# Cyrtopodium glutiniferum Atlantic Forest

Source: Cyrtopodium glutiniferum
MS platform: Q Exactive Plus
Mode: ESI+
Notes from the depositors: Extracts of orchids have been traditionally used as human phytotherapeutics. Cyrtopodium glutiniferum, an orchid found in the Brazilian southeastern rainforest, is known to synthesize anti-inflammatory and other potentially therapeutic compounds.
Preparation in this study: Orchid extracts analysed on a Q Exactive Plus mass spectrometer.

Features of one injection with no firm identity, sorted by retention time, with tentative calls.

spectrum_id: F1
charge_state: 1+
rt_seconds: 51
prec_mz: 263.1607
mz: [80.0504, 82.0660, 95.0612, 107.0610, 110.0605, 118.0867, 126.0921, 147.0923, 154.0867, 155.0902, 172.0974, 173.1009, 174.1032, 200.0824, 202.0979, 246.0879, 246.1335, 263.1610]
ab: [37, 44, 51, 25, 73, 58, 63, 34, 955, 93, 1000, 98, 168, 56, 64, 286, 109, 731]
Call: Ion C11H23N2O5+, likely [M+H]+ of C11H22N2O5; structure open.
Assigned peaks: m/z 82.0660 C5H8N+; m/z 95.0612 C5H7N2+; m/z 110.0605 C6H8NO+; m/z 118.0867 C5H12NO2+; m/z 126.0921 C7H12NO+; m/z 154.0867 C8H12NO2+; m/z 172.0974 C8H14NO3+; m/z 263.1610 C11H23N2O5+ precursor

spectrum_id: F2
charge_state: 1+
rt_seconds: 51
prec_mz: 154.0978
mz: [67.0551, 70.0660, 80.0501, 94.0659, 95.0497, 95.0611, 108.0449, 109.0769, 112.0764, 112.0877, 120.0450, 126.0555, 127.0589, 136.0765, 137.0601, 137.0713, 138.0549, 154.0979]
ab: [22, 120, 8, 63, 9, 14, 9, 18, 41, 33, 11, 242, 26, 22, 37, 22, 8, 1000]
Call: Composition C7H12N3O+; not identified further.

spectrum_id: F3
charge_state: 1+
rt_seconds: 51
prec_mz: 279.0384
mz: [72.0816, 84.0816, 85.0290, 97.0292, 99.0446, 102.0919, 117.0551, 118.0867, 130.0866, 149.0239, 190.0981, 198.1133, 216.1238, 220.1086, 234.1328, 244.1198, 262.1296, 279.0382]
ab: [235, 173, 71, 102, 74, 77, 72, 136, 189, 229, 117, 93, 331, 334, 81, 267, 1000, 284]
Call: Small ions: 149.0239 C8H5O3+, 130.0866 C6H12NO2+, 117.0551 C5H9O3+, 99.0446 C5H7O2+, 97.0292 C5H5O2+, 85.0290 C4H5O2+, 84.0816 C5H10N+.

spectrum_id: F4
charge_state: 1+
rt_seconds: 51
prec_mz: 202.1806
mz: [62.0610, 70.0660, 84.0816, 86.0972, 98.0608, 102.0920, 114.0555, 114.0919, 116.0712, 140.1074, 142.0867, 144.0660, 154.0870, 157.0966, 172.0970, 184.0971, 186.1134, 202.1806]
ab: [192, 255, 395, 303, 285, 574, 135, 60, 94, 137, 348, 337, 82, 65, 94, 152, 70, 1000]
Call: Tentatively 4-Hydroxy-1-(2-hydroxyethyl)-2,2,6,6-tetramethylpiperidine, CC1(C)CC(O)CC(C)(C)N1CCO or a related isomer (C11H23NO2, [M+H]+).
Assigned peaks: m/z 62.0610 C2H8NO+; m/z 70.0660 C4H8N+; m/z 84.0816 C5H10N+; m/z 86.0972 C5H12N+; m/z 98.0608 C5H8NO+; m/z 102.0920 C5H12NO+; m/z 114.0919 C6H12NO+; m/z 116.0712 C5H10NO2+; m/z 140.1074 C8H14NO+; m/z 202.1806 C11H24NO2+ precursor
Chance of each structure for C11H23NO2 [M+H]+: 4-Hydroxy-1-(2-hydroxyethyl)-2,2,6,6-tetramethylpiperidine, CC1(C)CC(O)CC(C)(C)N1CCO 0.22; none of these 0.78

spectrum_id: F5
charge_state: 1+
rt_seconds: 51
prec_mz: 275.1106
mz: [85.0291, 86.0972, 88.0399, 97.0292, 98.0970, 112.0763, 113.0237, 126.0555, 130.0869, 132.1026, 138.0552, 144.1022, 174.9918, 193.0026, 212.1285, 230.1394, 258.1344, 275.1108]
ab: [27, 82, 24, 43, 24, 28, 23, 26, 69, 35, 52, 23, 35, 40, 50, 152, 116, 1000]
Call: Small ions: 144.1022 C7H14NO2+, 132.1026 C6H14NO2+, 130.0869 C6H12NO2+, 126.0555 C6H8NO2+, 112.0763 C6H10NO+, 98.0970 C6H12N+, 97.0292 C5H5O2+, 88.0399 C3H6NO2+, 86.0972 C5H12N+, 85.0291 C4H5O2+.

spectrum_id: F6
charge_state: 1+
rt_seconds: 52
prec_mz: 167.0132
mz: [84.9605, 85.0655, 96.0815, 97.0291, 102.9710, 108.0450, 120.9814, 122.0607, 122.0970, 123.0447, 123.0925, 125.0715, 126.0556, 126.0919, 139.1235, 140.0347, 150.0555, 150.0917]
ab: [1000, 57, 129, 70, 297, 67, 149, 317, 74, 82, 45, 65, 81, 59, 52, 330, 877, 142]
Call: Unknown.

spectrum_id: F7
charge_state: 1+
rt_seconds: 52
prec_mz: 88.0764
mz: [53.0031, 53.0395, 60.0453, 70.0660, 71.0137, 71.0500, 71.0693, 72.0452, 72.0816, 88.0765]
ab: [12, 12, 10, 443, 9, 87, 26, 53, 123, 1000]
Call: Precursor loses NH3 to 71.0500, H2O to 70.0660. Small ions: 72.0816 C4H10N+, 72.0452 C3H6NO+, 71.0500 C4H7O+.

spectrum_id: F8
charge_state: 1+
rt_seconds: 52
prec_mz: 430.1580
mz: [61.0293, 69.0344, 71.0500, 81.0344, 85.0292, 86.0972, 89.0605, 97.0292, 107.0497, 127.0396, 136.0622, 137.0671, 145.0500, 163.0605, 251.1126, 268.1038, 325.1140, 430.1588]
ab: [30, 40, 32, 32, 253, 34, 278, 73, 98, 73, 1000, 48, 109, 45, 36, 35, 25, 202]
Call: Ion formula probably C16H24N5O9+.
Assigned peaks: m/z 85.0292 C4H5O2+; m/z 89.0605 C4H9O2+; m/z 97.0292 C5H5O2+; m/z 107.0497 C7H7O+; m/z 127.0396 C6H7O3+; m/z 136.0622 C5H6N5+; m/z 145.0500 C6H9O4+; m/z 163.0605 C6H11O5+; m/z 430.1588 C16H24N5O9+ precursor
Chance of each structure for C16H23N5O9 [M+H]+: Nc1ncnc2c1ncn2C1OC(CO)C(OC2OC(CO)C(O)C(O)C2O)C1O 0.08; Nc1ncnc2c1ncn2C1OC(COC2OC(CO)C(O)C(O)C2O)C(O)C1O (in silico) 0.03; none of these 0.89

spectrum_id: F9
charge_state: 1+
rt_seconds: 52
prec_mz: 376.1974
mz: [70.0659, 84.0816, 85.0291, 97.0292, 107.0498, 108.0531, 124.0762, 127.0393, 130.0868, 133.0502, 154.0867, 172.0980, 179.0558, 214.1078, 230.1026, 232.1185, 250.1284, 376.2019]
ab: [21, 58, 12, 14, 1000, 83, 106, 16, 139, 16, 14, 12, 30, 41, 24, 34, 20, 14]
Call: Ion formula probably C17H30NO8+.
Assigned peaks: m/z 84.0816 C5H10N+; m/z 107.0498 C7H7O+; m/z 124.0762 C7H10NO+; m/z 130.0868 C6H12NO2+; m/z 214.1078 C10H16NO4+; m/z 376.2019 C17H30NO8+ precursor

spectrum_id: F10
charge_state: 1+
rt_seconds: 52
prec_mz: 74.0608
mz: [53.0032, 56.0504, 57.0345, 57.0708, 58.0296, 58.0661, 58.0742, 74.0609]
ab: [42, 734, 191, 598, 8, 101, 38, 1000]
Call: Ion formula probably C3H8NO+.
Assigned peaks: m/z 56.0504 C3H6N+; m/z 57.0345 C3H5O+; m/z 74.0609 C3H8NO+ precursor
Chance of each structure for C3H7NO [M+H]+: N-Methylacetamide, CNC(C)=O 0.14; Propanamide, CCC(N)=O 0.11; 3-methylaziridin-2-ol, CC1NC1O 0.09; Acetone oxime, CC(C)=NO 0.06; 3-aminoprop-2-en-1-ol, NC=CCO 0.05; none of these 0.55

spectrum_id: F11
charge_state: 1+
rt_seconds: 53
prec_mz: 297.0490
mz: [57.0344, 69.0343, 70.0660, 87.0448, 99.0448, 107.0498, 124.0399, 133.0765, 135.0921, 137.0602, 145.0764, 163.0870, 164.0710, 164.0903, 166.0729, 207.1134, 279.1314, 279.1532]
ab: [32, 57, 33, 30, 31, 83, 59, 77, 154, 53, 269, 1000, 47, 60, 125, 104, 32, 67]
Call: Small ions: 166.0729 C6H8N5O+, 145.0764 C9H9N2+, 124.0399 C6H6NO2+, 107.0498 C7H7O+, 69.0343 C4H5O+.

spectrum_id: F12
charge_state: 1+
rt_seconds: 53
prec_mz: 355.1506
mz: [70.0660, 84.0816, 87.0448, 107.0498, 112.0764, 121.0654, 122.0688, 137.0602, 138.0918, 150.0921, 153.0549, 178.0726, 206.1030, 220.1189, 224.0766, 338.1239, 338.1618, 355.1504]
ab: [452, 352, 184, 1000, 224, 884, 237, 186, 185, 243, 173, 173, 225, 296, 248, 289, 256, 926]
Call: Ion formula probably C16H23N2O7+.
Assigned peaks: m/z 70.0660 C4H8N+; m/z 84.0816 C5H10N+; m/z 87.0448 C4H7O2+; m/z 107.0498 C7H7O+; m/z 112.0764 C6H10NO+; m/z 121.0654 C8H9O+; m/z 137.0602 C8H9O2+; m/z 138.0918 C8H12NO+; m/z 150.0921 C9H12NO+; m/z 153.0549 C8H9O3+; m/z 178.0726 C6H12NO5+; m/z 206.1030 C8H16NO5+; m/z 220.1189 C9H18NO5+; m/z 355.1504 C16H23N2O7+ precursor

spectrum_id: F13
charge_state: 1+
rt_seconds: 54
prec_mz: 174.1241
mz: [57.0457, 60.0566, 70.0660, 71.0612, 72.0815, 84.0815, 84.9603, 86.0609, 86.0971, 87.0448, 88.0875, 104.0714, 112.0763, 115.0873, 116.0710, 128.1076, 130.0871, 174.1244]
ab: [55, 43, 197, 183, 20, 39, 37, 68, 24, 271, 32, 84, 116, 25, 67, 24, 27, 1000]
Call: Ion C7H16N3O2+, likely [M+H]+ of C7H15N3O2; structure open.
Assigned peaks: m/z 57.0457 C2H5N2+; m/z 70.0660 C4H8N+; m/z 71.0612 C3H7N2+; m/z 72.0815 C4H10N+; m/z 84.0815 C5H10N+; m/z 86.0609 C4H8NO+; m/z 86.0971 C5H12N+; m/z 87.0448 C4H7O2+; m/z 88.0875 C3H10N3+; m/z 104.0714 C4H10NO2+; m/z 112.0763 C6H10NO+; m/z 115.0873 C5H11N2O+; m/z 116.0710 C5H10NO2+; m/z 130.0871 C6H12NO2+; m/z 174.1244 C7H16N3O2+ precursor

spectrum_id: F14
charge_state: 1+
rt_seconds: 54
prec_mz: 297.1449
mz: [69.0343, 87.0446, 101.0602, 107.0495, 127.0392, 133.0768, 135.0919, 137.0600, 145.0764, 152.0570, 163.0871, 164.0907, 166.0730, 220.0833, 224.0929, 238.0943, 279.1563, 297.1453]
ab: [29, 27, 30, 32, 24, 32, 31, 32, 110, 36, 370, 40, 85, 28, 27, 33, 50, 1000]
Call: Small ions: 166.0730 C6H8N5O+, 163.0871 C9H11N2O+, 145.0764 C9H9N2+, 135.0919 C8H11N2+, 133.0768 C8H9N2+, 127.0392 C6H7O3+, 107.0495 C7H7O+, 101.0602 C5H9O2+, 87.0446 C4H7O2+, 69.0343 C4H5O+. Ranked ion formulas (unconfirmed): C14H21N2O5+ (67% of fragment height).

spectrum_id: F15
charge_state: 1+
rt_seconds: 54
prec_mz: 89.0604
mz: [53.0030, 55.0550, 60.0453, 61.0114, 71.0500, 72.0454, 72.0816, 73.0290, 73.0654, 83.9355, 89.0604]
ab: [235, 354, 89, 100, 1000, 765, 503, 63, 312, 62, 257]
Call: Precursor loses H2O to 71.0500. Small ions: 73.0654 C4H9O+, 73.0290 C3H5O2+, 71.0500 C4H7O+.
